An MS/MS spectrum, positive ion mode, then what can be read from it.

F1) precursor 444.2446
87.044	5	C4H7O2+
89.060	30	C4H9O2+
101.060	4
103.075	14	C5H11O2+
117.055	100	C5H9O3+
131.070	13	C6H11O3+
133.086	14	C6H13O3+
147.102	9	C7H15O3+
161.081	11	C7H13O4+
161.118	2
175.097	2
191.128	3
243.101	2
257.118	2
271.098	2
275.128	2
285.113	2
303.123	4
313.107	2
317.139	3
321.134	2
331.118	5
331.155	2
335.114	2
345.134	4
349.129	5
359.112	3
363.144	5
367.139	2
377.122	4
381.156	4
391.134	4
391.185	2
395.134	2
409.147	8
427.162	3
[M+NH4]+ of C18H34O11; a weak lead is COC(=O)COCCOCCOCCOCCOCCOCCOCC(=O)OC or something close to it. Class: Carboxylic acids and derivatives. Estimated probability 0.51. RT = 5.3 min.
Ranked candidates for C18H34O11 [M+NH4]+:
  COC(=O)COCCOCCOCCOCCOCCOCCOCC(=O)OC: 27%
  O=C(O)CCOCCOCCOCCOCCOCCOCCOCCC(=O)O: 8%
  not listed: 65%

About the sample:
Source given for the study: environmental samples
MS platform: Q Exactive
Preparation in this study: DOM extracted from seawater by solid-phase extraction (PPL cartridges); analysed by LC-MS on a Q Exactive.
Setting: coral reef
Extract: solid-phase extraction (PPL)
Material: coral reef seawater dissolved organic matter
Method: Q Exactive LC-MS
Title: DOM - Curacao Coral Reef
Repository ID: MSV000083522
